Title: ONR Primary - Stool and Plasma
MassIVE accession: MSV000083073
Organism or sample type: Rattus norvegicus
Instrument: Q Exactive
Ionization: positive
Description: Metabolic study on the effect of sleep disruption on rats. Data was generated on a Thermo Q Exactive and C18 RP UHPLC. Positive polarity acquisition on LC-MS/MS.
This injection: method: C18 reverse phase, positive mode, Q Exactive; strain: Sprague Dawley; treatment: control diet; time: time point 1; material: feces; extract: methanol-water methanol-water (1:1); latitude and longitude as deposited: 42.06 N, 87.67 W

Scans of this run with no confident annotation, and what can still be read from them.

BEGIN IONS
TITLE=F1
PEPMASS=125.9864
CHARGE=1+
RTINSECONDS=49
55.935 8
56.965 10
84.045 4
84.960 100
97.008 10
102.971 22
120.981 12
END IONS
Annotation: Reads as calcium adduct ion (CaC3H4NO2+).

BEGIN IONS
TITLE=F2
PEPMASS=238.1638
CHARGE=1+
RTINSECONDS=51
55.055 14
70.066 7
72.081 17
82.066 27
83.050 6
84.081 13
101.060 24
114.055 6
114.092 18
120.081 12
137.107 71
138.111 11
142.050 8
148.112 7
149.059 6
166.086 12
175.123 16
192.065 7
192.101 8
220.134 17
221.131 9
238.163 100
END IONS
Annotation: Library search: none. No confident formula. Low-mass fragments fit 148.112 C10H14N+, 120.081 C8H10N+, 84.081 C5H10N+, 82.066 C5H8N+, 72.081 C4H10N+, 70.066 C4H8N+, 55.055 C4H7+. Commonly read as 120.081 (phenylalanine immonium), 84.081 (lysine or pipecolate immonium), though other structures fit.

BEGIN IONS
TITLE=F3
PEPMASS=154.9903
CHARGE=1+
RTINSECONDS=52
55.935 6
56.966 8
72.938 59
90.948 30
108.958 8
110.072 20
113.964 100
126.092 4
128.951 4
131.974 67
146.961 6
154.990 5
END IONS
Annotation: Reads as inorganic or metal-containing ion.

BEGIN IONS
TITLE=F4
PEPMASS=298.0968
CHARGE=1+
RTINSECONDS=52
70.066 10 C4H8N+
82.066 5 C5H8N+
84.081 31 C5H10N+
109.872 6
110.072 13 C5H8N3+
136.062 100 C5H6N5+ protonated adenine
233.129 5
251.140 6
END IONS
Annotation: Likely 5'-methylthioadenosine, CSCC1OC(n2cnc3c(N)ncnc32)C(O)C1O (C11H15N5O3S, [M+H]+). Class: 5'-deoxyribonucleosides.
Candidates for C11H15N5O3S [M+H]+, with the chance of each: 5'-methylthioadenosine, CSCC1OC(n2cnc3c(N)ncnc32)C(O)C1O: 0.84; something else: 0.16

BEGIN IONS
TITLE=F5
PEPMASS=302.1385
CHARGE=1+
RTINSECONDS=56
55.055 7 C4H7+
56.006 4
66.074 5
70.066 13 C4H8N+
72.081 12 C4H10N+
82.970 6
84.081 16 C5H10N+
86.097 28 C5H12N+
93.868 6
101.060 17 C5H9O2+
126.055 6 C6H8NO2+
128.071 6 C6H10NO2+
153.877 5
163.903 7
184.043 15
185.165 11
202.087 52 C12H12NO2+
285.123 16
302.139 100 C17H20NO4+ precursor
END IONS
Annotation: Ion formula probably C17H20NO4+. The call may need more than this one scan.
Candidates for C17H19NO4 [M+H]+, with the chance of each: CC(=O)C(=Cc1ccc2c(c1)OCO2)C(=O)N1CCCCC1 (in silico): 0.11; something else: 0.89

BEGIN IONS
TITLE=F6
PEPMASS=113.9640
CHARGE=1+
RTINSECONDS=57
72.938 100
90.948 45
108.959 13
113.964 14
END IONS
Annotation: Reads as iron adduct ion (FeC2H4NO+).

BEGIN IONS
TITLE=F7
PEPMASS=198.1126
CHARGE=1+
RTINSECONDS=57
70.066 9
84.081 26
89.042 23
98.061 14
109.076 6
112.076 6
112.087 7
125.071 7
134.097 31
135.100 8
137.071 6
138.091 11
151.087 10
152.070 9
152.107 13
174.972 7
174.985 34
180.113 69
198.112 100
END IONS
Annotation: Ion formula probably C10H16NO3+.

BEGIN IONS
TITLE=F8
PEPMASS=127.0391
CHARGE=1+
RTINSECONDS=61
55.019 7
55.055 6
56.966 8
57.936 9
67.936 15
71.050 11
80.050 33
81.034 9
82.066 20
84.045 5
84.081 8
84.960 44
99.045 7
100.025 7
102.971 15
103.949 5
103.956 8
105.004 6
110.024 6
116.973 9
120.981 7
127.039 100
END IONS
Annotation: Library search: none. No confident formula. Neutral losses: CO to 99.045, CH2O2 to 81.034. Low-mass fragments fit 99.045 C5H7O2+, 81.034 C5H5O+, 71.050 C4H7O+.

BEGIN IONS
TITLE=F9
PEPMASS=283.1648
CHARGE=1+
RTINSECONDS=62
55.055 7 C4H7+
70.066 10 C4H8N+
83.061 9 C4H7N2+
84.081 18 C5H10N+
97.064 7 C6H9O+
101.060 8 C5H9O2+
122.072 7
136.076 8 C8H10NO+
182.081 8 C9H12NO3+
183.113 16 C9H15N2O2+
214.010 6
283.165 100 C14H23N2O4+ precursor
END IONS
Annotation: Ion formula probably C14H23N2O4+. Another ion of the same compound would help confirm this.

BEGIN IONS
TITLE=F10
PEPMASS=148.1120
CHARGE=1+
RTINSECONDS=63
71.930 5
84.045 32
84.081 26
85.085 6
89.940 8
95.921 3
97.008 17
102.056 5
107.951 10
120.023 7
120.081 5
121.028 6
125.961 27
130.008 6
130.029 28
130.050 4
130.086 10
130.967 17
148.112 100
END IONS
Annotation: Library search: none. No confident formula. Neutral losses: C2H4 to 120.081. Low-mass fragments fit 120.081 C8H10N+, 84.081 C5H10N+. Commonly read as 120.081 (phenylalanine immonium), 84.081 (lysine or pipecolate immonium), though other structures fit.

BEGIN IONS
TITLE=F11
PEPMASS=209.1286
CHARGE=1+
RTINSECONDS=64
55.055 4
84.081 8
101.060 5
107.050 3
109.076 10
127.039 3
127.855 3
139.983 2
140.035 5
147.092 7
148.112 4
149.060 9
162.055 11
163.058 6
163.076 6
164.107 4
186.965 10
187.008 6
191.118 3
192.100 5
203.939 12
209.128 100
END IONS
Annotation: Ion formula probably C11H17N2O2+.

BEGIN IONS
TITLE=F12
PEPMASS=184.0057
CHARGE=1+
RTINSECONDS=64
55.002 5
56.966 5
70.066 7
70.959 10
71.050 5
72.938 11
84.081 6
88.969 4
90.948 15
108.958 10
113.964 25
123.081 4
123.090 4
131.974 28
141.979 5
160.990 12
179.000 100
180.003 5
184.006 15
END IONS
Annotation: Reads as inorganic or metal-containing ion.

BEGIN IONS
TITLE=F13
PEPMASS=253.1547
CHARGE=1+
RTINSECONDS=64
55.055 4 C4H7+
62.906 3
70.029 4 C3H4NO+
84.081 34 C5H10N+
85.085 4
86.097 5 C5H12N+
101.060 11 C5H9O2+
106.965 4
108.081 7 C7H10N+
124.076 45 C7H10NO+
130.087 8 C6H12NO2+
136.076 7 C8H10NO+
140.034 14 C6H6NO3+
148.113 6 C10H14N+
152.071 6 C8H10NO2+
154.031 5
154.050 12 C7H8NO3+ loss of C6H13N
160.112 34 C11H14N+ loss of C2H7NO3
169.805 5
208.096 6 C11H14NO3+ loss of C2H7N
208.133 53 C12H18NO2+ loss of CH3NO
253.154 100 C13H21N2O3+ precursor
END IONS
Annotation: Ion formula probably C13H21N2O3+.

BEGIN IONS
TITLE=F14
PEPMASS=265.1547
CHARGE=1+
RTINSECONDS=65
63.070 5
65.010 5
70.066 10 C4H8N+
74.101 5
84.081 15 C5H10N+
101.060 10 C5H9O2+
155.108 6
162.092 7 C10H12NO+
165.102 9 C9H13N2O+
176.124 5
204.094 6
236.888 7
247.144 10 C14H19N2O2+ loss of H2O
265.155 100 C14H21N2O3+ precursor
END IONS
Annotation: Ion formula probably C14H21N2O3+.

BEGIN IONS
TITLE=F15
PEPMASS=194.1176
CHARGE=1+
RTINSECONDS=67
58.066 16 C3H8N+
84.081 4 C5H10N+
105.070 2 C8H9+ loss of C3H7NO2
135.044 45 C8H7O2+ loss of C3H9N
136.047 2
170.913 2
176.071 2
188.925 5
194.117 100 C11H16NO2+ precursor
END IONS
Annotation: [M]+ of C11H16NO2; best candidate, uncertain: (4-carboxyphenyl)methyl-trimethylazanium, C[N+](C)(C)Cc1ccc(C(=O)O)cc1.
Candidates for C11H16NO2 [M]+, with the chance of each: (4-carboxyphenyl)methyl-trimethylazanium, C[N+](C)(C)Cc1ccc(C(=O)O)cc1: 0.56; (3-carboxyphenyl)methyl-trimethylazanium, C[N+](C)(C)Cc1cccc(C(=O)O)c1: 0.06; something else: 0.38

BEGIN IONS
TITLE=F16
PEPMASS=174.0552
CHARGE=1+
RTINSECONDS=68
71.050 10
84.081 6
86.006 4
146.060 100 C9H8NO+ loss of CO
147.063 6
148.112 7
169.046 5
174.055 63 C10H8NO2+ precursor
END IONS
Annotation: [M+H]+ of C10H7NO2; best candidate, uncertain: 2-quinolinecarboxylic acid, O=C(O)c1ccc2ccccc2n1.
Candidates for C10H7NO2 [M+H]+, with the chance of each: 2-quinolinecarboxylic acid, O=C(O)c1ccc2ccccc2n1: 0.61; something else: 0.39

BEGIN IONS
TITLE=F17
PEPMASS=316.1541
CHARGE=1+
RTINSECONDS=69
55.055 10 C4H7+
70.066 15 C4H8N+
84.081 16 C5H10N+
86.097 6 C5H12N+
101.060 10 C5H9O2+
110.071 4
157.098 6
185.083 6 C12H11NO+•
216.102 37 C13H14NO2+
229.153 5
281.221 5
285.134 12
299.103 10
316.154 100 C18H22NO4+ precursor
END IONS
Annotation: Ion formula C18H22NO4+; adduct and structure open. A better scan would help confirm this.

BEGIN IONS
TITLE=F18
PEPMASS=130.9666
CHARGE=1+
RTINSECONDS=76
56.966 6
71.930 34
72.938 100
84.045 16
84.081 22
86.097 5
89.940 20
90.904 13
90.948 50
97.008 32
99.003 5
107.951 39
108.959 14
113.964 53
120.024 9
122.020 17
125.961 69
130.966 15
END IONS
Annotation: Reads as inorganic or metal-containing ion.

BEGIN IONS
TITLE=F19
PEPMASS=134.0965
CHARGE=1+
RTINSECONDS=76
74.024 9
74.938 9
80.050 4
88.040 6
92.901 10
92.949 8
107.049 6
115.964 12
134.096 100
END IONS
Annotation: Ion formula probably C9H12N+. May be an in-source fragment.

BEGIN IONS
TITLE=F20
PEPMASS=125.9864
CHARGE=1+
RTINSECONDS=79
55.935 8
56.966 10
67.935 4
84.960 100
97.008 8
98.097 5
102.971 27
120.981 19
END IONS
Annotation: Reads as calcium adduct ion (CaC3H4NO2+).

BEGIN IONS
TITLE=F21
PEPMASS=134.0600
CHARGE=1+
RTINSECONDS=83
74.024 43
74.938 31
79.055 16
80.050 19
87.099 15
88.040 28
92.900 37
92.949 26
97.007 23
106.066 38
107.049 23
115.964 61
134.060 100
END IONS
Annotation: Ion formula C8H8NO+; adduct and structure open. A better scan would help confirm this.

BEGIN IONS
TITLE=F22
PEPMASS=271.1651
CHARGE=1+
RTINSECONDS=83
59.468 5
69.375 6
70.066 10 C4H8N+
84.081 20 C5H10N+
191.512 8
248.703 7
271.166 100 C13H23N2O4+ precursor
END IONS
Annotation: Ion formula probably C13H23N2O4+. Class: Carboxylic acids and derivatives.
